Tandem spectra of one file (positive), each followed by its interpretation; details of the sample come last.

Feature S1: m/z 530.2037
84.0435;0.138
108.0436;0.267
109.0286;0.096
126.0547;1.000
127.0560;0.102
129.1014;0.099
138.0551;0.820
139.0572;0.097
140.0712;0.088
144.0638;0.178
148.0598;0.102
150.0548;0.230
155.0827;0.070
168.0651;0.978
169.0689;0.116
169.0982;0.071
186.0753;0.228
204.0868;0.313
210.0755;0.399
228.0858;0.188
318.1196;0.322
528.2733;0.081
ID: Small ions: 140.0712 C7H10NO2+, 138.0551 C7H8NO2+, 109.0286 C6H5O2+, 84.0435 C4H6NO+. RT 2.2 min.

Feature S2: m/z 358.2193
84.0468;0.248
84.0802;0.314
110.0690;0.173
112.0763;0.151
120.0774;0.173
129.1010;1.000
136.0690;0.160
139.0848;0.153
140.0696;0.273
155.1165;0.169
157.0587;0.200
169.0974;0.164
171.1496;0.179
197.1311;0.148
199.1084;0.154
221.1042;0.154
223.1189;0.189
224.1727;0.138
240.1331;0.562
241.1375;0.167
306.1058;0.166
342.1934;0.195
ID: Small ions: 112.0763 C6H10NO+, 84.0802 C5H10N+. Possible markers: 84.0802 (lysine or pipecolate immonium). RT 2.0 min.

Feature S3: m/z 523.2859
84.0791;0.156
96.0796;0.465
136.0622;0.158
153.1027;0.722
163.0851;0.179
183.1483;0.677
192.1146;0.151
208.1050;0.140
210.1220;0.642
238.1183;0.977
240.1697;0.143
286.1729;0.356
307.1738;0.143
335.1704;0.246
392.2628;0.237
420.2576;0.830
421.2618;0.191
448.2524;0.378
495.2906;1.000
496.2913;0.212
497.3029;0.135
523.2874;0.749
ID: Precursor loses CO to 495.2906, C2H5NO2 to 448.2524. Small ions: 153.1027 C8H13N2O+. RT 2.0 min.

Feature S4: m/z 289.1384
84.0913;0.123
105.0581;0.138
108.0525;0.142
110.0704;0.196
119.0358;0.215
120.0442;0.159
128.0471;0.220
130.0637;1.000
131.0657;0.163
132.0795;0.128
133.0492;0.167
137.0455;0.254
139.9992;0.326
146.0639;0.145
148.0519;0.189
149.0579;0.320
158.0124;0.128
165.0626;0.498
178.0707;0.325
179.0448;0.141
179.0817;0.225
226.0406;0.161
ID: Small ions: 110.0704 C5H8N3+. Possible markers: 110.0704 (histidine immonium). RT 2.2 min.

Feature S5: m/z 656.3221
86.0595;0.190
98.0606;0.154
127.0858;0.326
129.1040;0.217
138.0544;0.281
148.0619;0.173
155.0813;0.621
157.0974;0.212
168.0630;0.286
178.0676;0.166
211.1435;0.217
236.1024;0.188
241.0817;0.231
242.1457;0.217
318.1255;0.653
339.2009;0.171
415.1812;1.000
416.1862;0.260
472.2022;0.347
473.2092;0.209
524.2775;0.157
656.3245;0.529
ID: Precursor loses C5H8O4 to 524.2775. Small ions: 98.0606 C5H8NO+, 86.0595 C4H8NO+. RT 2.1 min.

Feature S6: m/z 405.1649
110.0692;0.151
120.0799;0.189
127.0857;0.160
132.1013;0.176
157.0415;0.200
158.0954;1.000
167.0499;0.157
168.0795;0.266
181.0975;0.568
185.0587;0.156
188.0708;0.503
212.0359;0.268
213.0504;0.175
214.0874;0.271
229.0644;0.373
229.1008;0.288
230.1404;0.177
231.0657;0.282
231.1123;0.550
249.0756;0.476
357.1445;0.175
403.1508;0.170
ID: Small ions: 158.0954 C11H12N+, 120.0799 C8H10N+. Possible markers: 120.0799 (phenylalanine immonium). RT 1.8 min.

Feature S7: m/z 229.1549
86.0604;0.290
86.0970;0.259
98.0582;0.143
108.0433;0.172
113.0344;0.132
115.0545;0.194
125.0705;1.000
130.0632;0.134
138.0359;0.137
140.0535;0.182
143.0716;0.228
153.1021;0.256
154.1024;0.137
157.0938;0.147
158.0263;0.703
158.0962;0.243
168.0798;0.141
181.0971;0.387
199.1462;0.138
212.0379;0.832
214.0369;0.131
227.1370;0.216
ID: Best ion formula, uncertain: C11H21N2O3+. The call may need more than this one scan. RT 2.0 min.

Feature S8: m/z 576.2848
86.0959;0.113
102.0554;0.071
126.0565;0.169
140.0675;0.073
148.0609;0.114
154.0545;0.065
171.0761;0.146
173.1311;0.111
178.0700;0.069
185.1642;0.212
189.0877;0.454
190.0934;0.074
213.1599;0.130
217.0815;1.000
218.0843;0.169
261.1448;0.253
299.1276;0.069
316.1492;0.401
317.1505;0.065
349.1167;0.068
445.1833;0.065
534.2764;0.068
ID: Ion C24H42N5O11+, likely [M+H]+ of C24H41N5O11; structure open. Confidence 0.75. RT 1.9 min.
Possible structures for C24H41N5O11 [M+H]+ (probability): CC(C)CC(NC(=O)C(NC(=O)C(NC(=O)C(N)CC(=O)O)C(C)O)C(C)C)C(=O)NC(CCC(=O)O)C(=O)O: 18%; other: 82%
Peak assignments: 86.0959 C5H12N+; 102.0554 C4H8NO2+; 171.0761 C7H11N2O3+; 178.0700 C6H12NO5+; 185.1642 C10H21N2O+; 189.0877 C7H13N2O4+; 213.1599 C11H21N2O2+; 217.0815 C8H13N2O5+; 261.1448 C11H21N2O5+; 316.1492 C13H22N3O6+; 534.2764 C22H40N5O10+ (C2H2O lost)

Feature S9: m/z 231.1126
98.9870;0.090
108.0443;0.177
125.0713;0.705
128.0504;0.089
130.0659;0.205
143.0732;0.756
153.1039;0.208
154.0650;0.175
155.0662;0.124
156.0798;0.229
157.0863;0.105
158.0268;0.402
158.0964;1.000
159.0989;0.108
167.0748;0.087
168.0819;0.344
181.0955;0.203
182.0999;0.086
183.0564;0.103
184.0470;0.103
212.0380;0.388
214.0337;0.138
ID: Likely Tetrahydroharman-3-carboxylic acid, CC1NC(C(=O)O)Cc2c1[nH]c1ccccc21 or a close isomer (C13H14N2O2, [M+H]+). Confidence 0.75. RT 1.9 min.
Possible structures for C13H14N2O2 [M+H]+ (probability): Tetrahydroharman-3-carboxylic acid, CC1NC(C(=O)O)Cc2c1[nH]c1ccccc21: 44%; CC1c2c([nH]c3ccccc23)CNC1C(=O)O: 4%; CC1NCC(C(=O)O)c2c1[nH]c1ccccc21: 4%; other: 48%
Peak assignments: 108.0443 C6H6NO+; 125.0713 C6H9N2O+; 130.0659 C9H8N+; 143.0732 C10H9N+•; 154.0650 C11H8N+ (C2H7NO2 lost); 156.0798 C11H10N+ (C2H5NO2 lost); 158.0964 C11H12N+ (C2H3NO2 lost)

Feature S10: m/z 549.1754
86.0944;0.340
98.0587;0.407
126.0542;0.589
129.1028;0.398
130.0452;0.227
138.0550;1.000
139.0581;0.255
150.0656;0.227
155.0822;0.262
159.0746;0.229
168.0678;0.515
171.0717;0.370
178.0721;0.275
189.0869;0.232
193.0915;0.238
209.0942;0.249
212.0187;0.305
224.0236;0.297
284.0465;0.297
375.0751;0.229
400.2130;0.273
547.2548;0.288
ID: Small ions: 138.0550 C7H8NO2+, 129.1028 C6H13N2O+. RT 2.0 min.

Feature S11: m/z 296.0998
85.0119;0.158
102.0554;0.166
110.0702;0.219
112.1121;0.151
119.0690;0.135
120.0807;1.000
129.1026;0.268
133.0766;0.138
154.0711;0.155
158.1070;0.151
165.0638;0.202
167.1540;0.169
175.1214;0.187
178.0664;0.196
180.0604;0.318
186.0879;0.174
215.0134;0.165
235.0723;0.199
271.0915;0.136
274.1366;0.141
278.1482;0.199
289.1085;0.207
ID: Best ion formula, uncertain: C14H15N3NaO3+. This ion alone may not settle the call. RT 1.7 min.

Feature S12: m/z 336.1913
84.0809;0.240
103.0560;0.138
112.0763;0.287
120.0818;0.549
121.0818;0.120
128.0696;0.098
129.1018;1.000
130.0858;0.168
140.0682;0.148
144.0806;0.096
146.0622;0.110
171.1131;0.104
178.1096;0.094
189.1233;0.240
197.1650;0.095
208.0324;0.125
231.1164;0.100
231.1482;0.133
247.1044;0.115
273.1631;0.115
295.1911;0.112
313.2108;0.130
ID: Ion C17H26N3O4+, likely [M+H]+ of C17H25N3O4; structure open. Confidence 0.74. RT 2.0 min.
Possible structures for C17H25N3O4 [M+H]+ (probability): CC(=O)NC(Cc1ccccc1)C(=O)NC(CCCCN)C(=O)O: 14%; CC(=O)NCCCCC(NC(=O)C(N)Cc1ccccc1)C(=O)O (in silico): 5%; CC(=O)NC(CCCCNC(=O)C(N)Cc1ccccc1)C(=O)O (in silico): 3%; other: 78%
Peak assignments: 84.0809 C5H10N+; 112.0763 C6H10NO+; 128.0696 C6H10NO2+; 129.1018 C6H13N2O+; 130.0858 C6H12NO2+; 144.0806 C10H10N+; 171.1131 C8H15N2O2+; 189.1233 C8H17N2O3+; 197.1650 C11H21N2O+; 231.1482 C14H19N2O+

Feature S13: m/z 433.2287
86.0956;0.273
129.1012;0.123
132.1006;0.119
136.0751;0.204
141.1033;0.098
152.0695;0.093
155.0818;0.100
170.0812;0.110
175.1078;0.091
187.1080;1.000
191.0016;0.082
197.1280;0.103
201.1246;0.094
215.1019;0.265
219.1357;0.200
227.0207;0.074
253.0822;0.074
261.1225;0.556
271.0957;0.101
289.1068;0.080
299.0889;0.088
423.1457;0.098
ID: Small ions: 86.0956 C5H12N+. Possible markers: 86.0956 (leucine or isoleucine immonium). RT 1.5 min.

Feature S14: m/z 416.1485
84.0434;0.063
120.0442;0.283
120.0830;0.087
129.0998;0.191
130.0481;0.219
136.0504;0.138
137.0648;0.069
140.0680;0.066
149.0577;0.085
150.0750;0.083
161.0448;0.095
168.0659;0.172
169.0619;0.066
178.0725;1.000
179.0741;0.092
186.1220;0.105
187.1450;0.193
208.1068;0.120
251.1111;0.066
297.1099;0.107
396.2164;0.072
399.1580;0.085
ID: Small ions: 168.0659 C8H10NO3+, 84.0434 C4H6NO+. RT 2.1 min.

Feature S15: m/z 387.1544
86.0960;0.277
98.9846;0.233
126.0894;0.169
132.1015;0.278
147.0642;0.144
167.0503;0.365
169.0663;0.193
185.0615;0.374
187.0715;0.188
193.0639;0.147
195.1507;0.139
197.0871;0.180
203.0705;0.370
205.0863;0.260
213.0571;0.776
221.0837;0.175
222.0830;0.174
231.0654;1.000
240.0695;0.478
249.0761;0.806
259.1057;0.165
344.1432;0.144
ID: Small ions: 86.0960 C5H12N+. Possible markers: 86.0960 (leucine or isoleucine immonium). RT 1.8 min.

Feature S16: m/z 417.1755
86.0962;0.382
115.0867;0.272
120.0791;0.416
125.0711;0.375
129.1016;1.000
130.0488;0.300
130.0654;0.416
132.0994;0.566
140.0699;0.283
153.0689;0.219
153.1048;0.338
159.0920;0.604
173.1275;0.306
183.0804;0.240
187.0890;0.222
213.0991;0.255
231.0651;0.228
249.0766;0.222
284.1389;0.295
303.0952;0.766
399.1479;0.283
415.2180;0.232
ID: Small ions: 130.0654 C9H8N+, 125.0711 C6H9N2O+, 115.0867 C5H11N2O+, 86.0962 C5H12N+. Possible markers: 130.0654 (indole methylene), 86.0962 (leucine or isoleucine immonium). RT 1.7 min.

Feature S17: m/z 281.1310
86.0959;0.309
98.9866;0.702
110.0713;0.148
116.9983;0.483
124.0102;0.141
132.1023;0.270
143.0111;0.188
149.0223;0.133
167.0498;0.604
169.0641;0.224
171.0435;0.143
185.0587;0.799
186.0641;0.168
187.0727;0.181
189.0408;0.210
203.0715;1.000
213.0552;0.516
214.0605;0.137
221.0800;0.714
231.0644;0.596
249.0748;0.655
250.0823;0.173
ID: Small ions: 86.0959 C5H12N+. Possible markers: 86.0959 (leucine or isoleucine immonium). RT 1.8 min.

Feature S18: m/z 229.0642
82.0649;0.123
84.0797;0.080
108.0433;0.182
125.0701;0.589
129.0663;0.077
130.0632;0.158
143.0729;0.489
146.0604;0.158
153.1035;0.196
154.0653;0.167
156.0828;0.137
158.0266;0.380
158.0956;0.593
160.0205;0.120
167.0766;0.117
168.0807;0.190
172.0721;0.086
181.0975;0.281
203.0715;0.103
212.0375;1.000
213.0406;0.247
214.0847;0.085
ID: Ion C9H13N2O3S+, likely [M+H]+ of C9H12N2O3S; structure open. Confidence 0.77. RT 1.9 min.
Peak assignments: 82.0649 C5H8N+; 84.0797 C5H10N+; 108.0433 C6H6NO+; 125.0701 C6H9N2O+; 129.0663 C5H9N2O2+ (C4H4OS lost); 146.0604 C9H8NO+ (H5NO2S lost); 158.0266 C6H8NO2S+ (C3H5NO lost); 181.0975 C9H13N2O2+ (OS lost); 212.0375 C9H10NO3S+ (NH3 lost)

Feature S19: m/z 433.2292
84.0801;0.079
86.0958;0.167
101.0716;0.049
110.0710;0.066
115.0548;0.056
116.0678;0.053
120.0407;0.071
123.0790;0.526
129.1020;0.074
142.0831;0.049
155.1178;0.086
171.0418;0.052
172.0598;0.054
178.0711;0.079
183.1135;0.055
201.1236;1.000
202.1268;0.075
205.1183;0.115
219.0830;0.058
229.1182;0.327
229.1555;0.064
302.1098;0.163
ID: Small ions: 115.0548 C9H7+, 86.0958 C5H12N+, 84.0801 C5H10N+. Possible markers: 86.0958 (leucine or isoleucine immonium). Tentative formulas, best first: C18H33N4O8+ (89% of fragment height). RT 2.0 min.

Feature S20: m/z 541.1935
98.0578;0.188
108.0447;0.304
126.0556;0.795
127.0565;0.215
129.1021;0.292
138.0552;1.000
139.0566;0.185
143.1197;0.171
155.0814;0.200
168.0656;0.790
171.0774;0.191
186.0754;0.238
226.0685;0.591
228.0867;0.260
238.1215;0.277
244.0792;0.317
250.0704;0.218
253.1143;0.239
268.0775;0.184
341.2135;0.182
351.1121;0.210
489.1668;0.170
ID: Small ions: 168.0656 C8H10NO3+, 138.0552 C7H8NO2+, 126.0556 C6H8NO2+, 108.0447 C6H6NO+. RT 2.2 min.

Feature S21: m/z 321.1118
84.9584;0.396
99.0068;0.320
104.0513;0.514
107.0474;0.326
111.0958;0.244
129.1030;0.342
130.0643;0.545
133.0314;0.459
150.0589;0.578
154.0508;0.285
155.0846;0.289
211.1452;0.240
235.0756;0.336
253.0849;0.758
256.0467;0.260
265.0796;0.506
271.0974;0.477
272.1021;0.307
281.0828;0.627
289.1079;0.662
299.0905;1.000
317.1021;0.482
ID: Best ion formula, uncertain: C12H21N2O6S+. A better scan would help confirm this. RT 1.6 min.

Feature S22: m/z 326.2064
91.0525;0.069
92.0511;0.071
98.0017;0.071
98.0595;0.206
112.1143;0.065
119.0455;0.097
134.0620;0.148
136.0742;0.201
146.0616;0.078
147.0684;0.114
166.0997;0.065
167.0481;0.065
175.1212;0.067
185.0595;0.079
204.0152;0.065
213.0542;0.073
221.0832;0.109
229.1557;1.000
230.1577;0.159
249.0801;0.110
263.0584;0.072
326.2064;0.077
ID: Ion C16H28N3O4+, likely [M+H]+ of C16H27N3O4; structure open. A better scan would help confirm this. Confidence 0.83. RT 1.8 min.
Possible structures for C16H27N3O4 [M+H]+ (probability): Pro-Pro-Ile, CCC(C)C(NC(=O)C1CCCN1C(=O)C1CCCN1)C(=O)O: 15%; Pro-Pro-Leu, CC(C)CC(NC(=O)C1CCCN1C(=O)C1CCCN1)C(=O)O: 14%; CC(C)C(NC(=O)C1CCN(C(=O)C2CCCN2)CC1)C(=O)O: 6%; other: 65%
Peak assignments: 98.0595 C5H8NO+; 119.0455 C3H7N2O3+; 147.0684 C9H9NO+•; 167.0481 C12H7O+; 229.1557 C11H21N2O3+ (C5H7NO lost); 326.2064 C16H28N3O4+ precursor

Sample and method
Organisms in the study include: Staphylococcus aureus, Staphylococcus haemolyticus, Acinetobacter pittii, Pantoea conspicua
Mass spectrometer: maXis
Material: bacterial isolate extract
Method: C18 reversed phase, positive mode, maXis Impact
Extract: 50% methanol
Project: Metabolome vs Metagenome Project
Keywords: Bacteria, ISS
MassIVE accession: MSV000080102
